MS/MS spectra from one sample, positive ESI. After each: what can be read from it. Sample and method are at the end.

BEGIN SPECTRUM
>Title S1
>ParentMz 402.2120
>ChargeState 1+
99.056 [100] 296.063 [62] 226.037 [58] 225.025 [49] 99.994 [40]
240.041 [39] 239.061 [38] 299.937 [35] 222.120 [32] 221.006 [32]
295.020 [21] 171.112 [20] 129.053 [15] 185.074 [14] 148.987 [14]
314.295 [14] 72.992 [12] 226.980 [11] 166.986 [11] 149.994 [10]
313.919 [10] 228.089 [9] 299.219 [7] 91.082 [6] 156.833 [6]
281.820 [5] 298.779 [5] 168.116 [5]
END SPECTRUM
Likely siloxane background ion. This scan alone may not settle the call. Confidence 0.93. Retention 47.4 min.

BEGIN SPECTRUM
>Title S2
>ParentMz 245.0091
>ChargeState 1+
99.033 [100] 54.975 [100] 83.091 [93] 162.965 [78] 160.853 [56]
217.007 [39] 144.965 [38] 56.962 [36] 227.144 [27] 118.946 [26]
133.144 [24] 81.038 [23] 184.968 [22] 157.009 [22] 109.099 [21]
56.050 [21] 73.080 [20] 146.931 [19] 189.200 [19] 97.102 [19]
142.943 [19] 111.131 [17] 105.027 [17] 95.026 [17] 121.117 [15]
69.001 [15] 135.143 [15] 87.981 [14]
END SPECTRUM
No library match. No formula scored well. Retention 47.4 min.

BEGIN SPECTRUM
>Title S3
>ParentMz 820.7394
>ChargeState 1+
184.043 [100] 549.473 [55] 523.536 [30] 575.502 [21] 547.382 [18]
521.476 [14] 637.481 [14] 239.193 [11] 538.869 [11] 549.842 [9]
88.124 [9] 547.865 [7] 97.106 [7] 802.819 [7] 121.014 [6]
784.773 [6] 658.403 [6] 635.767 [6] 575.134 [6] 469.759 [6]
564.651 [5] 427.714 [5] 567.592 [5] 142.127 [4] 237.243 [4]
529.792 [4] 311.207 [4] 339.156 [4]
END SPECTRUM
Best ion formula, uncertain: C51H98NO6+. Some main peaks are unassigned, so the spectrum may be mixed. Retention 47.4 min.

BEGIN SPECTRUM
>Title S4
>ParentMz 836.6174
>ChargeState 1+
184.109 [100](C6H19NO3P+) 654.772 [41] 778.828 [17] 86.037 [11] 779.206 [7]
184.983 [6] 778.356 [6] 564.411 [5] 538.668 [4] 147.086 [4]
777.629 [4] 578.504 [3] 577.630 [3] 102.139 [3] 552.535 [3]
474.183 [3] 124.850 [3] 170.133 [2] 777.275 [2] 537.725 [2]
563.587 [2] 425.937 [2] 539.623 [2] 769.681 [2] 202.105 [2]
END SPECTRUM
A weak lead: PC 40:5, C48H86NO8P, [M+H]+. Confidence 0.57. Retention 47.4 min.

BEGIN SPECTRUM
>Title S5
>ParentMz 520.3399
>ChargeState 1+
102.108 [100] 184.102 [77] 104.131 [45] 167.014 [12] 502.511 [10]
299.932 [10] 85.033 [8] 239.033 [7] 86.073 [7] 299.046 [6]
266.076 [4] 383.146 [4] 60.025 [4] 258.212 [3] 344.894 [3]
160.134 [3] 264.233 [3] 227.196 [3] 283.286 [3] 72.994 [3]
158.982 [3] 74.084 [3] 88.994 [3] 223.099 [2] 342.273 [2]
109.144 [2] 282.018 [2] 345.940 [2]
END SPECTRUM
Best ion formula, uncertain: C26H51NO7P+. This scan alone may not settle the call. Some main peaks are unassigned, so the spectrum may be mixed. Retention 47.4 min.

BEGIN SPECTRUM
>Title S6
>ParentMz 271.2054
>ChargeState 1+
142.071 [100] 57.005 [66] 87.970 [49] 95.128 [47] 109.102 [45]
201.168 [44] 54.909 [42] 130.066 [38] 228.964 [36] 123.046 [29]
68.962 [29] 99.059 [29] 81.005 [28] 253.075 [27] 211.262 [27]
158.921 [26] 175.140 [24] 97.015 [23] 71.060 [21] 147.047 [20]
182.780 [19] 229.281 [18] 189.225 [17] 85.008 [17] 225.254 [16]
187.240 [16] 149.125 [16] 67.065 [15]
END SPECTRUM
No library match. No formula scored well. Retention 47.4 min.

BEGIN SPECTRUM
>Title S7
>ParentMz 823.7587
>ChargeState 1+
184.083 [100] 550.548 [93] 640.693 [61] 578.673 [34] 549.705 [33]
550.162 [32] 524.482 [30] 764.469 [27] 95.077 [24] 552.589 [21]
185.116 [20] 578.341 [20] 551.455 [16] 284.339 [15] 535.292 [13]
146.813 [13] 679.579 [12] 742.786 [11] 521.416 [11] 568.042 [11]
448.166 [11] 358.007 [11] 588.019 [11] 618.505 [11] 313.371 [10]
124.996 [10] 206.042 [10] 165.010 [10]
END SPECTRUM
Best ion formula, uncertain: C51H100NO6+. What was isolated is the M+1 isotope of that ion. Retention 47.4 min.

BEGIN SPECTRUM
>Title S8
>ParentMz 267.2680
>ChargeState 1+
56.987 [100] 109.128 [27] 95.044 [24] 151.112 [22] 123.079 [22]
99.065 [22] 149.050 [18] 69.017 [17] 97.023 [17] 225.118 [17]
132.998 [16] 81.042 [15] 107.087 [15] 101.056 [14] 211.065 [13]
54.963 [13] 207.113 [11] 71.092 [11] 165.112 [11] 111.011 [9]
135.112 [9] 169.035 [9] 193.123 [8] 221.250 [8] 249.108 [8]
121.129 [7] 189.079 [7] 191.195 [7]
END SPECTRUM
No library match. No formula scored well. Retention 47.4 min.

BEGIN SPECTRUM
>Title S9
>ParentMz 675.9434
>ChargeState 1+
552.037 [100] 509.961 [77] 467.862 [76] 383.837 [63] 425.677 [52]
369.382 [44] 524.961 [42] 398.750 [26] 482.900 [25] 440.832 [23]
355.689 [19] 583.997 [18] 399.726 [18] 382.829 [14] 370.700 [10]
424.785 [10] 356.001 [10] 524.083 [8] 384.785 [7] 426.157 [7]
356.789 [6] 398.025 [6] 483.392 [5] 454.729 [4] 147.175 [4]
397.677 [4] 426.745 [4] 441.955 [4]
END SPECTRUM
Likely inorganic or metal-containing ion. Confidence 0.65. Retention 47.4 min.

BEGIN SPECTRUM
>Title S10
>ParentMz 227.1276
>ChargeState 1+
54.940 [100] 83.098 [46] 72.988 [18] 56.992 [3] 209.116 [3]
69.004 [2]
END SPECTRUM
Ion formula C12H19O4+; adduct and structure open. This scan alone may not settle the call. Some main peaks are unassigned, so the spectrum may be mixed. Retention 47.4 min.

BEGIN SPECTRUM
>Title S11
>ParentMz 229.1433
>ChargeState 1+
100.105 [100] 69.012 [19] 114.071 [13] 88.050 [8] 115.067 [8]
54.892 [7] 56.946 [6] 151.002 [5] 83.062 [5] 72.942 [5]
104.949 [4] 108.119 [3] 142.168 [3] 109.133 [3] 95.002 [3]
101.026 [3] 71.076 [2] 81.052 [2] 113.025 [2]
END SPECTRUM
Best ion formula, uncertain: C12H21O4+. Another ion of the same compound would help confirm this. Some main peaks are unassigned, so the spectrum may be mixed. Retention 47.4 min.

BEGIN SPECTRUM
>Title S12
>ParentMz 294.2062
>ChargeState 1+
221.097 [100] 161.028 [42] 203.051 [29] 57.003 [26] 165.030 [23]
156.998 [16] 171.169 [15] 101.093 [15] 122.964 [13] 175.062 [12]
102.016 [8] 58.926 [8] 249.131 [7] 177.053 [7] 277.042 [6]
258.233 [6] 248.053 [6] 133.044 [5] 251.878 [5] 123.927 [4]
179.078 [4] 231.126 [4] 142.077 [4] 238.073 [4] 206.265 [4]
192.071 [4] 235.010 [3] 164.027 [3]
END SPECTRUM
Best ion formula, uncertain: C17H28NO3+. Some main peaks are unassigned, so the spectrum may be mixed. Retention 47.4 min.

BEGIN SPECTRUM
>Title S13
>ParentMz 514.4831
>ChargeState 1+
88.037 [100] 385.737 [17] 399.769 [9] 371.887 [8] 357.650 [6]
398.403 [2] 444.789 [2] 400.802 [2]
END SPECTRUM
Best ion formula, uncertain: C31H64NO4+. This scan alone may not settle the call. Some main peaks are unassigned, so the spectrum may be mixed. Retention 47.4 min.

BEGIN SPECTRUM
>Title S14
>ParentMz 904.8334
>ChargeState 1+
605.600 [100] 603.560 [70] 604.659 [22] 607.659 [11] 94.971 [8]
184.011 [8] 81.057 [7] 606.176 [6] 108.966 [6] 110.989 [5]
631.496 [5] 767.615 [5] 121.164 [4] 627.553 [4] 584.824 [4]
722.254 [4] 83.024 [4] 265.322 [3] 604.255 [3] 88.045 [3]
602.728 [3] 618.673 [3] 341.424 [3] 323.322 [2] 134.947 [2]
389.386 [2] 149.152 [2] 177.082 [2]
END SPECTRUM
Best ion formula, uncertain: C57H110NO6+. Retention 47.4 min.

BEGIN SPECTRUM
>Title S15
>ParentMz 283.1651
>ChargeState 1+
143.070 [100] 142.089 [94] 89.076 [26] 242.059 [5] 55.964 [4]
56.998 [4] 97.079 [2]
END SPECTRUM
Best ion formula, uncertain: C14H23N2O4+. This scan alone may not settle the call. Some main peaks are unassigned, so the spectrum may be mixed. Retention 47.4 min.

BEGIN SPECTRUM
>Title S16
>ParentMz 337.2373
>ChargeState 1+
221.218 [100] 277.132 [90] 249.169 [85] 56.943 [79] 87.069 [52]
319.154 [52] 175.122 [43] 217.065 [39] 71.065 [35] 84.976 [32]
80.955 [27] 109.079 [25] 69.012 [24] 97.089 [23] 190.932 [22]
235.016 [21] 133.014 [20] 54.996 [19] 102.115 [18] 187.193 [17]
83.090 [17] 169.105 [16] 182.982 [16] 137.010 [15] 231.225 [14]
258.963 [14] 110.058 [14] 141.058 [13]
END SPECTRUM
Best ion formula, uncertain: C20H33O4+. Some main peaks are unassigned, so the spectrum may be mixed. Retention 47.4 min.

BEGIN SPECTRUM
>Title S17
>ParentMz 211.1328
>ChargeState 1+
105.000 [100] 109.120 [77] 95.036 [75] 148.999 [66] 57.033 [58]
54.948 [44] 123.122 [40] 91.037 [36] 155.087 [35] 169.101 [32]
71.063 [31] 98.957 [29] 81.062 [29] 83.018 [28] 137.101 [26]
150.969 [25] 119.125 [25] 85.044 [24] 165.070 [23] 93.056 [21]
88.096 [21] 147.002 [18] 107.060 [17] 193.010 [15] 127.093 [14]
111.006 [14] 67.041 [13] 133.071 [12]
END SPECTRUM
Best ion formula, uncertain: C12H19O3+. Some main peaks are unassigned, so the spectrum may be mixed. Retention 47.4 min.

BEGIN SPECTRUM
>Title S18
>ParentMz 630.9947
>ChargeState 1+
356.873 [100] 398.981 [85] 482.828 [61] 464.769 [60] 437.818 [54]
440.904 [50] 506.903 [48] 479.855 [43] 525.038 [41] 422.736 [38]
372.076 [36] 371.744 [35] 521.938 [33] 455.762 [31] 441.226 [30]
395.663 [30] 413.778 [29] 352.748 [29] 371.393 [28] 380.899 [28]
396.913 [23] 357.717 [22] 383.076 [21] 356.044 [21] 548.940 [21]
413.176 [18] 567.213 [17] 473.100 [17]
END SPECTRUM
Likely inorganic or metal-containing ion. Confidence 0.65. Retention 47.4 min.

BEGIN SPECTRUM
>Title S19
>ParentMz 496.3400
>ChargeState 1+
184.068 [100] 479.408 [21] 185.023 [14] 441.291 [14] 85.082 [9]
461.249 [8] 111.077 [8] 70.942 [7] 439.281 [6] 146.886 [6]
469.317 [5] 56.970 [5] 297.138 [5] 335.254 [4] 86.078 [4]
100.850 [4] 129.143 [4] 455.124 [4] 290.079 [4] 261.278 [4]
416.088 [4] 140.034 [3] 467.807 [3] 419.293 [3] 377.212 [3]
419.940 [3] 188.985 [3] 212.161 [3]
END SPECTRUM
Best ion formula, uncertain: C24H51NO7P+. Some main peaks are unassigned, so the spectrum may be mixed. Retention 47.4 min.

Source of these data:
Sample origin: Homo sapiens
Mass spectrometer: Orbitrap Eclipse
Material: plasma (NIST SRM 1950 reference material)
Method: MS/MS in quadrupole linear ion trap
Study: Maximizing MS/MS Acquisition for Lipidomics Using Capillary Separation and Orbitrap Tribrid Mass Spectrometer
